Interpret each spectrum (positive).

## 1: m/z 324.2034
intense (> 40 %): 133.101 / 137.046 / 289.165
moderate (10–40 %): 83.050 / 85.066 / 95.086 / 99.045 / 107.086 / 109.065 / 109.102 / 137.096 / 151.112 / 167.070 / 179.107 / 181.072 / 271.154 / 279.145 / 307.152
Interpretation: Losses from the precursor: C2H7N to 279.145. By mass alone: 137.096 C9H13O+, 137.046 C5H5N4O+, 133.101 C10H13+, 109.102 C8H13+, 109.065 C7H9O+, 107.086 C8H11+, 99.045 C5H7O2+, 95.086 C7H11+, 85.066 C5H9O+, 83.050 C5H7O+. No confident formula. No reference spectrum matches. It comes off at 2.9 min.

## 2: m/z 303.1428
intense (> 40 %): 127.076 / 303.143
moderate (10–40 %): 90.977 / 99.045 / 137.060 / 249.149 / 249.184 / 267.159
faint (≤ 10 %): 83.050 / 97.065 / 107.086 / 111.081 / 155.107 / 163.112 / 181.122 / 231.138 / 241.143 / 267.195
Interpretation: [M+Na]+ of C13H20N4O3; best candidate, uncertain: Lisofylline, CC(O)CCCCn1c(=O)c2c(ncn2C)n(C)c1=O. Likely class: Imidazopyrimidines. This ion alone may not settle the call. Estimated probability 0.68. It comes off at 2.8 min.
Peak formulas, by exact mass: 83.050 C5H7O+; 97.065 C6H9O+; 99.045 C5H7O2+; 107.086 C8H11+ loss of C5H9N4NaO3; 111.081 C7H11O+ loss of C6H9N4NaO2; 127.076 C7H11O2+ loss of C6H9N4NaO; 137.060 C8H9O2+ loss of C5H11N4NaO; 155.107 C9H15O2+ loss of C4H5N4NaO; 163.112 C11H15O+ loss of C2H5N4NaO2; 181.122 C11H17O2+ loss of C2H3N4NaO; 231.138 C13H17N3O+•; 241.143 C12H18N4Na+ loss of CH2O3; 303.143 precursor

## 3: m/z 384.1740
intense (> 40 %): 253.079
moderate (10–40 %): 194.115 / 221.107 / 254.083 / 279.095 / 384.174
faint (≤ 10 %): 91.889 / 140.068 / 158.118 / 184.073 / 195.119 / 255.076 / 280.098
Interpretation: By mass alone: 158.118 C8H16NO2+. No confident formula. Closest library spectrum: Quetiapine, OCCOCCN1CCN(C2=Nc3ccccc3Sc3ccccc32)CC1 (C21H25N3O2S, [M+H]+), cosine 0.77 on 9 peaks; too weak to name it. It comes off at 3.2 min.

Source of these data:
Source given for the study: Homo sapiens
MS platform: Q Exactive
Study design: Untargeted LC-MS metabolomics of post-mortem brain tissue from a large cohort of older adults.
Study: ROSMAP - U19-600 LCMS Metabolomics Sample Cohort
Keywords: brain
MassIVE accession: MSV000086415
